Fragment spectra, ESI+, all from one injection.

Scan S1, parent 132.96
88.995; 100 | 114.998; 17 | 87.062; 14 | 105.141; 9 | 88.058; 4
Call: Reads as inorganic or metal-containing ion. A better scan would help confirm this. Confidence 0.78. Retention time: 5.3 min.

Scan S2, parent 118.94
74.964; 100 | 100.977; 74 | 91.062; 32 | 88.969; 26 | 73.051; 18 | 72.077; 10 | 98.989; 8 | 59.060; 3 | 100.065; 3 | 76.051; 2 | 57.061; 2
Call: Reads as inorganic or metal-containing ion. A better scan would help confirm this. Confidence 0.78. Retention time: 5.3 min.

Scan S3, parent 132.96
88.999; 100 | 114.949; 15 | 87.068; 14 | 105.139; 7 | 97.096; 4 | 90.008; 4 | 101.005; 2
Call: Reads as inorganic or metal-containing ion. A better scan would help confirm this. Confidence 0.78. Retention time: 5.3 min.

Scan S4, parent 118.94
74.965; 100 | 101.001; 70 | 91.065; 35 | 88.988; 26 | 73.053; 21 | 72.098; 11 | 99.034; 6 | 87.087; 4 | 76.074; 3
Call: Reads as inorganic or metal-containing ion. A better scan would help confirm this. Confidence 0.78. Retention time: 5.3 min.

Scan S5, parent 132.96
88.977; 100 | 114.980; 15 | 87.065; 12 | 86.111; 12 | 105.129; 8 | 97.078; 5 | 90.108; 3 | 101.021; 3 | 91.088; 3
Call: Reads as inorganic or metal-containing ion. A better scan would help confirm this. Confidence 0.78. Retention time: 5.3 min.

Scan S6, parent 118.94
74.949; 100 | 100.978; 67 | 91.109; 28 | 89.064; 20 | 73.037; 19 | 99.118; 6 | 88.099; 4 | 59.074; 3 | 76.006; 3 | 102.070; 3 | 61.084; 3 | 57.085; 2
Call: Reads as inorganic or metal-containing ion. A better scan would help confirm this. Confidence 0.78. Retention time: 5.3 min.

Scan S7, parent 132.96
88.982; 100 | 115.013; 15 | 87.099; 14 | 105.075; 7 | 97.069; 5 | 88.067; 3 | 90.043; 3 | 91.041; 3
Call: Reads as inorganic or metal-containing ion. A better scan would help confirm this. Confidence 0.78. Retention time: 5.3 min.

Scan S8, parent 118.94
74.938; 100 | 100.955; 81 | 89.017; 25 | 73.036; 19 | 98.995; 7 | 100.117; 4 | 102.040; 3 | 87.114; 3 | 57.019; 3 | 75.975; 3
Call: Reads as inorganic or metal-containing ion. Confidence 0.80. Retention time: 5.3 min.

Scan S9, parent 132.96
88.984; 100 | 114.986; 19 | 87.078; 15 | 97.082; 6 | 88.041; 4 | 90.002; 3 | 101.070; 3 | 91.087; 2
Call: Reads as inorganic or metal-containing ion. A better scan would help confirm this. Confidence 0.78. Retention time: 5.3 min.

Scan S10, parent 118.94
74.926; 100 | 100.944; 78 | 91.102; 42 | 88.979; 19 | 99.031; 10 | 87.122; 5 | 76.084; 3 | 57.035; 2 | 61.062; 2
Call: Reads as inorganic or metal-containing ion. A better scan would help confirm this. Confidence 0.78. Retention time: 5.3 min.

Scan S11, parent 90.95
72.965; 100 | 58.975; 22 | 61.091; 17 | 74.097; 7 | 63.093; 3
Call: Reads as inorganic or metal-containing ion. Confidence 0.65. Retention time: 5.3 min.

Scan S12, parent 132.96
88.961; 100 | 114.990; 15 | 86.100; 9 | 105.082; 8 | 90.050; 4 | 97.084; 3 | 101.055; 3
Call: Reads as inorganic or metal-containing ion. A better scan would help confirm this. Confidence 0.78. Retention time: 5.3 min.

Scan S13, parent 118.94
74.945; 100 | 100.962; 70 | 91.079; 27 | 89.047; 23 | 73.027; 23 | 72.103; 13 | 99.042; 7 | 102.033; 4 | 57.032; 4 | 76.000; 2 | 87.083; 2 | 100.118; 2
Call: Reads as inorganic or metal-containing ion. A better scan would help confirm this. Confidence 0.78. Retention time: 5.3 min.

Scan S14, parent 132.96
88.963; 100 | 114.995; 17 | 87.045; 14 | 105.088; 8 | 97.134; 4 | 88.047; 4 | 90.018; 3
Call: Reads as inorganic or metal-containing ion. A better scan would help confirm this. Confidence 0.78. Retention time: 5.4 min.

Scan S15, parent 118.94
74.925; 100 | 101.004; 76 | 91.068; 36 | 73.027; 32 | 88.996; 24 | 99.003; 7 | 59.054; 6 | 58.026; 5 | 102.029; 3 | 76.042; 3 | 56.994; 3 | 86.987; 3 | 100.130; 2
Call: Reads as inorganic or metal-containing ion. A better scan would help confirm this. Confidence 0.78. Retention time: 5.4 min.

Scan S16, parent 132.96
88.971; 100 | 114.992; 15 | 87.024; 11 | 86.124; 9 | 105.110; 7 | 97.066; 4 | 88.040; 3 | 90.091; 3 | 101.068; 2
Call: Reads as inorganic or metal-containing ion. A better scan would help confirm this. Confidence 0.78. Retention time: 5.4 min.

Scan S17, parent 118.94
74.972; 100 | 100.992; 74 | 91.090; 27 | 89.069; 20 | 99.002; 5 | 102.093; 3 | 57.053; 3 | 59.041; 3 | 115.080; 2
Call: Reads as inorganic or metal-containing ion. A better scan would help confirm this. Confidence 0.78. Retention time: 5.4 min.

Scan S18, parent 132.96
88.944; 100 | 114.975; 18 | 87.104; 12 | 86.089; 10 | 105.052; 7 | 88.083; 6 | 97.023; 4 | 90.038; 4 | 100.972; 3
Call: Reads as inorganic or metal-containing ion. A better scan would help confirm this. Confidence 0.78. Retention time: 5.4 min.

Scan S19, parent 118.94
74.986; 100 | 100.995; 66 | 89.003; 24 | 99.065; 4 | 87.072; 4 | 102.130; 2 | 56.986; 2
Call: Reads as inorganic or metal-containing ion. A better scan would help confirm this. Confidence 0.78. Retention time: 5.4 min.

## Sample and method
Mass spectrometer: LTQ Orbitrap Velos (Thermo Scientific)
Preparation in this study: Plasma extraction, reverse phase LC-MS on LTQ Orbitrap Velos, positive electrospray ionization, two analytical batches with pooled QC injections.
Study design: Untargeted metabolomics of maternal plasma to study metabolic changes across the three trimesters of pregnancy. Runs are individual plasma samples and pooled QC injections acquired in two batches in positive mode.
Run details: run type: pooled QC
Study: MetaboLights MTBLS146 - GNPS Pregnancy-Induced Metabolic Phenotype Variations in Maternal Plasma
Tags: Homo sapiens
MassIVE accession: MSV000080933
